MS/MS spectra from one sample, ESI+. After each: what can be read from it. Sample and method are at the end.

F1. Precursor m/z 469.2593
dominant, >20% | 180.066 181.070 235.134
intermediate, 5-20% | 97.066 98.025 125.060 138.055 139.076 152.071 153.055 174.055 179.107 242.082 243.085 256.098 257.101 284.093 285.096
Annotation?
Tentative composition C28H37O6+. A better scan would help confirm this. Much of the strong signal is not assigned to this ion. Retention 365 s.

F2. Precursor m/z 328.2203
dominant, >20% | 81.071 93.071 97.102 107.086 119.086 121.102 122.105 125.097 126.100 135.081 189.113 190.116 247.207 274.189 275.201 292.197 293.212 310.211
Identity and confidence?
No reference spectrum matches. No confident formula. Losses from the precursor: H2O to 310.211, 3 H2O to 274.189. Small ions: 125.097 C8H13O+, 121.102 C9H13+, 119.086 C9H11+, 107.086 C8H11+, 97.102 C7H13+, 93.071 C7H9+, 81.071 C6H9+. Retention 370 s.

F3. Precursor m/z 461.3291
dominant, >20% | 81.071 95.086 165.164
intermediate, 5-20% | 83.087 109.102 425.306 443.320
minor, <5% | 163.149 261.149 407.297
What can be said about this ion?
C28H45O5+; most likely C28H44O5 as [M+H]+. No structure assigned. Retention 374 s.
Assigned peaks: 81.071 C6H9+; 83.087 C6H11+; 95.086 C7H11+; 109.102 C8H13+; 163.149 C12H19+; 165.164 C12H21+; 261.149 C16H21O3+; 407.297 C28H39O2+ loss of 3 H2O; 425.306 C28H41O3+ loss of 2 H2O

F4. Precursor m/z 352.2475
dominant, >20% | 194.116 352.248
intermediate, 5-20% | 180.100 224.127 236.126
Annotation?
C18H35NNaO4+; most likely C18H35NO4 as [M+Na]+. No structure assigned. Retention 369 s.
Assigned peaks: 180.100 C8H15NNaO2+; 194.116 C9H17NNaO2+; 224.127 C10H19NNaO3+; 236.126 C11H19NNaO3+; 352.248 C18H35NNaO4+ precursor

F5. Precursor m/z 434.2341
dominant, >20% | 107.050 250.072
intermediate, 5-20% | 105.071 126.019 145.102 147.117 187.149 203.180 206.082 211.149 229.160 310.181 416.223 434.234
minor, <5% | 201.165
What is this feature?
C27H32NO4+; most likely C27H31NO4 as [M+H]+. No structure assigned. Retention 375 s.
Assigned peaks: 105.071 C8H9+; 107.050 C7H7O+; 126.019 C5H4NO3+; 145.102 C11H13+; 147.117 C11H15+; 187.149 C14H19+; 201.165 C15H21+; 203.180 C15H23+; 206.082 C11H12NO3+; 211.149 C16H19+; 229.160 C16H21O+; 310.181 C20H24NO2+; 416.223 C27H30NO3+ loss of H2O; 434.234 C27H32NO4+ precursor

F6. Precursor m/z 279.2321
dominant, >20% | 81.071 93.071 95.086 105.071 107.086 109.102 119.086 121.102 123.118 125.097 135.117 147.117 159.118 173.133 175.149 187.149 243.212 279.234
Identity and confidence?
Likely the lipid FA 18:3 (C18H30O2, [M+H]+). Retention 383 s.
Assigned peaks: 81.071 C6H9+; 93.071 C7H9+; 95.086 C7H11+; 105.071 C8H9+; 107.086 C8H11+; 109.102 C8H13+; 119.086 C9H11+; 121.102 C9H13+; 123.118 C9H15+; 125.097 C8H13O+; 135.117 C10H15+; 147.117 C11H15+; 175.149 C13H19+; 243.212 C18H27+ loss of 2 H2O; 279.234 C18H31O2+ precursor

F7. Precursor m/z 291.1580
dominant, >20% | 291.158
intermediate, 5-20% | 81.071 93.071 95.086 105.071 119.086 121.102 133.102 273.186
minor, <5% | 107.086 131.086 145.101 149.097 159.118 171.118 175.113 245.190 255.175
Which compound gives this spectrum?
Ion formula C15H24NaO4+; adduct and structure open. Another ion of the same compound would help confirm this. Retention 373 s.
Assigned peaks: 81.071 C6H9+; 93.071 C7H9+; 95.086 C7H11+; 105.071 C8H9+; 107.086 C8H11+; 119.086 C9H11+; 121.102 C9H13+; 131.086 C10H11+; 133.102 C10H13+; 145.101 C11H13+; 149.097 C10H13O+; 159.118 C12H15+; 171.118 C13H15+; 175.113 C12H15O+; 291.158 C15H24NaO4+ precursor

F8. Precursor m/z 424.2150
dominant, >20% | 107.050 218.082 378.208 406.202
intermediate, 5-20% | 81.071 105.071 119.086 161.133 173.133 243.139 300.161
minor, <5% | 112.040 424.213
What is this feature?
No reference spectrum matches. Tentative formulas, best first: C25H30NO5+ 0.83. Assuming C25H30NO5+: fragments: 406.202 C25H28NO4+, 378.208 C24H28NO3+, 300.161 C18H22NO3+, 243.139 C16H19O2+, 218.082 C12H12NO3+, 173.133 C13H17+, 161.133 C12H17+, 119.086 C9H11+, 112.040 C5H6NO2+, 107.050 C7H7O+, 105.071 C8H9+, 81.071 C6H9+. Retention 375 s.

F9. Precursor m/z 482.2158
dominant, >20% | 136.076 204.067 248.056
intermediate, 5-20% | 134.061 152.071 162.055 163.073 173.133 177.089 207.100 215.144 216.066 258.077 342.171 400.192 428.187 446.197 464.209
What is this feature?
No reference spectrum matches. Tentative formulas, best first: C25H33NNaO7+ 0.38. Small ions: 173.133 C13H17+, 152.071 C8H10NO2+, 136.076 C8H10NO+. Retention 378 s.

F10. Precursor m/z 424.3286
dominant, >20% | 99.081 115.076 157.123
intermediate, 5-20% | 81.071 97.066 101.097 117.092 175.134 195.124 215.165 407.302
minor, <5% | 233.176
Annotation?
Tentatively C=CCOCC(C)OCC(C)OCC(C)OCC(C)OCC(C)OCC(C)O (C21H42O7, [M+NH4]+). Retention 386 s.
Candidates for C21H42O7 [M+NH4]+, with the chance of each: C=CCOCC(C)OCC(C)OCC(C)OCC(C)OCC(C)OCC(C)O: 0.63; not listed: 0.37
Assigned peaks: 81.071 C6H9+; 97.066 C6H9O+; 99.081 C6H11O+; 101.097 C6H13O+; 115.076 C6H11O2+; 117.092 C6H13O2+; 157.123 C9H17O2+; 175.134 C9H19O3+; 195.124 C8H19O5+; 215.165 C12H23O3+; 233.176 C12H25O4+; 407.302 C21H43O7+ loss of NH3

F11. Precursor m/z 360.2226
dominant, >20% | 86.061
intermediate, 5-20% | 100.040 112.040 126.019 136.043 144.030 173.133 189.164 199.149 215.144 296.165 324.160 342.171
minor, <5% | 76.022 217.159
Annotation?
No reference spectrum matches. Tentative formulas, best first: C18H34NO4S+ 0.65. If right, neutral C18H33NO4S, [M+H]+. Assuming C18H34NO4S+: main product ions: 217.159 C15H21O+, 215.144 C15H19O+, 199.149 C15H19+, 189.164 C14H21+, 173.133 C13H17+, 144.030 C5H6NO4+, 136.043 C4H10NO2S+, 126.019 C5H4NO3+, 112.040 C5H6NO2+, 100.040 C4H6NO2+, 86.061 C4H8NO+, 76.022 C2H6NS+. Retention 383 s.

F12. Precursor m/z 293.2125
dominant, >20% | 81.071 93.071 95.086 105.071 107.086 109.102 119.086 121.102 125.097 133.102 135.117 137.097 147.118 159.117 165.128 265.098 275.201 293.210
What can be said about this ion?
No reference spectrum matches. No confident formula. Losses from the precursor: H2O to 275.201. Small ions: 165.128 C11H17O+, 159.117 C12H15+, 147.118 C11H15+, 137.097 C9H13O+, 135.117 C10H15+, 133.102 C10H13+, 125.097 C8H13O+, 121.102 C9H13+, 119.086 C9H11+, 109.102 C8H13+, 107.086 C8H11+, 105.071 C8H9+, 95.086 C7H11+, 93.071 C7H9+, 81.071 C6H9+. Retention 377 s.

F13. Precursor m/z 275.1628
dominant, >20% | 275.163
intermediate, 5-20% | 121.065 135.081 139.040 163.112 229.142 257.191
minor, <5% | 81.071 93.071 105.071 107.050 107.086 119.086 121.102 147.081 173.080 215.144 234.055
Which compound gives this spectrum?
Tentative composition C15H24NaO3+. Retention 365 s.
Assigned peaks: 81.071 C6H9+; 93.071 C7H9+; 105.071 C8H9+; 107.050 C7H7O+; 107.086 C8H11+; 119.086 C9H11+; 121.065 C8H9O+; 121.102 C9H13+; 135.081 C9H11O+; 139.040 C7H7O3+; 147.081 C10H11O+; 163.112 C11H15O+; 215.144 C15H19O+ loss of H5NaO2; 275.163 C15H24NaO3+ precursor

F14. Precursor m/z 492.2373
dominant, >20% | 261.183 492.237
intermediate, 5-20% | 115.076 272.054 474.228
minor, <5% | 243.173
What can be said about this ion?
C27H35NNaO6+; most likely C27H35NO6 as [M+Na]+. No structure assigned. Another ion of the same compound would help confirm this. Retention 385 s.
Assigned peaks: 115.076 C6H11O2+; 243.173 C15H24NaO+; 261.183 C15H26NaO2+; 272.054 C12H11NNaO5+; 474.228 C27H33NNaO5+ loss of H2O; 492.237 C27H35NNaO6+ precursor

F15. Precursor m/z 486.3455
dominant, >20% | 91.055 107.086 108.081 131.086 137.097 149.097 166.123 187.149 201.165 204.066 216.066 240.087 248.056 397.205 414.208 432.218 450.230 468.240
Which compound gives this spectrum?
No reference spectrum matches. No confident formula. Small ions: 149.097 C10H13O+, 137.097 C9H13O+, 131.086 C10H11+, 108.081 C7H10N+, 107.086 C8H11+, 91.055 C7H7+. Retention 368 s.

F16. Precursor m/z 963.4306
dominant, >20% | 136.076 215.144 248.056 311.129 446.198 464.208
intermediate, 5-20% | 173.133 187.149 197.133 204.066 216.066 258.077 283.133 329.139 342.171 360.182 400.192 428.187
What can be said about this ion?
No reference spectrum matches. No confident formula. Small ions: 173.133 C13H17+, 136.076 C8H10NO+. Retention 384 s.

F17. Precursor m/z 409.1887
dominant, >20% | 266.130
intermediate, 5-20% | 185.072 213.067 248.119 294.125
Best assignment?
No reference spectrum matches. Tentative formulas, best first: C22H25N4O4+ 0.66. If right, neutral C22H24N4O4, [M+H]+. Assuming C22H25N4O4+: peaks explained: 294.125 C17H16N3O2+, 266.130 C16H16N3O+, 248.119 C16H14N3+, 213.067 C12H9N2O2+, 185.072 C11H9N2O+. Retention 382 s.

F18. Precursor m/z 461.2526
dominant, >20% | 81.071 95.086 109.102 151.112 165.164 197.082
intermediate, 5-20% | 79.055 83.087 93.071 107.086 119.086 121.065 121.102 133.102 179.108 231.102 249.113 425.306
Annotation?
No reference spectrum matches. No confident formula. Small ions: 165.164 C12H21+, 151.112 C10H15O+, 133.102 C10H13+, 121.102 C9H13+, 121.065 C8H9O+, 119.086 C9H11+, 109.102 C8H13+, 107.086 C8H11+, 95.086 C7H11+, 93.071 C7H9+, 83.087 C6H11+, 81.071 C6H9+, 79.055 C6H7+. Retention 371 s.

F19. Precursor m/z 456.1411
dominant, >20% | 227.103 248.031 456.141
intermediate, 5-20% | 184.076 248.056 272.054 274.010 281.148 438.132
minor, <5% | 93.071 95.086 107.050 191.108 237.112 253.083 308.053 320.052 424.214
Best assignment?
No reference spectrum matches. No confident formula. Losses from the precursor: H2O to 438.132. Small ions: 107.050 C7H7O+, 95.086 C7H11+, 93.071 C7H9+. Retention 365 s.

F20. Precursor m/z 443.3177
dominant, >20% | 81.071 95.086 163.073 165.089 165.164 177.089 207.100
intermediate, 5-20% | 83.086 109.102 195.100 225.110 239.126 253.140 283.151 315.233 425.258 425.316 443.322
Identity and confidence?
Tentative composition C28H43O4+. Retention 374 s.

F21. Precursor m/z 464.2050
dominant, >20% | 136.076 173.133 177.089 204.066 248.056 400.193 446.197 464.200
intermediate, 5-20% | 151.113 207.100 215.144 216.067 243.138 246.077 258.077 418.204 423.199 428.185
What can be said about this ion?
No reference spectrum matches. Tentative formulas, best first: C25H31NNaO6+ 0.16. Losses from the precursor: 2 H2O to 428.185. Small ions: 173.133 C13H17+, 151.113 C10H15O+. Retention 376 s.

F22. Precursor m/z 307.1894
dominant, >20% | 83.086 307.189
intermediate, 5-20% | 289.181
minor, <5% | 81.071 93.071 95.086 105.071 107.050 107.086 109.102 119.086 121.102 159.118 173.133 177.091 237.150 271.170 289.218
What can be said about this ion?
Tentative composition C16H28NaO4+. Another ion of the same compound would help confirm this. Retention 384 s.
Assigned peaks: 81.071 C6H9+; 83.086 C6H11+; 93.071 C7H9+; 95.086 C7H11+; 105.071 C8H9+; 107.050 C7H7O+; 107.086 C8H11+; 109.102 C8H13+; 119.086 C9H11+; 121.102 C9H13+; 159.118 C12H15+; 173.133 C13H17+; 237.150 C14H21O3+ loss of C2H7NaO; 307.189 C16H28NaO4+ precursor

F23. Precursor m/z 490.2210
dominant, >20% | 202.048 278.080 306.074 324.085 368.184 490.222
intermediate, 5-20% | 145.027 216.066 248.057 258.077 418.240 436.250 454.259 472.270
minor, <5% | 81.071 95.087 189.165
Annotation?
Tentative composition C27H33NNaO6+. Another ion of the same compound would help confirm this. Retention 374 s.
Assigned peaks: 81.071 C6H9+; 95.087 C7H11+; 145.027 C7H6NaO2+; 189.165 C14H21+; 202.048 C9H9NNaO3+; 216.066 C12H10NO3+; 248.057 C12H10NO5+; 258.077 C14H12NO4+; 278.080 C15H13NNaO3+; 306.074 C16H13NNaO4+; 324.085 C16H15NNaO5+; 368.184 C20H27NNaO4+; 490.222 C27H33NNaO6+ precursor

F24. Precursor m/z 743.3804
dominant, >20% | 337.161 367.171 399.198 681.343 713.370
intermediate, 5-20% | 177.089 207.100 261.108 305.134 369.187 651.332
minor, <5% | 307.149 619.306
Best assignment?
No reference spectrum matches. No confident formula. Losses from the precursor: CH2O to 713.370. Retention 382 s.

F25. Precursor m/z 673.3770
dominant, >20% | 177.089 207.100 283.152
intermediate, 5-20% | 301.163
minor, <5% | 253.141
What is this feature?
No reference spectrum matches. Tentative formulas, best first: C32H58NaO13+ 0.23. Retention 373 s.

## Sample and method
Listed for the study as a whole: Epicoccum, Bacillus
Mass spectrometer: Q Exactive
Preparation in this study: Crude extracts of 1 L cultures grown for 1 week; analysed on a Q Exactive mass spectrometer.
This injection: time: 1 week; setting: light; material: crude extract of culture
Dataset: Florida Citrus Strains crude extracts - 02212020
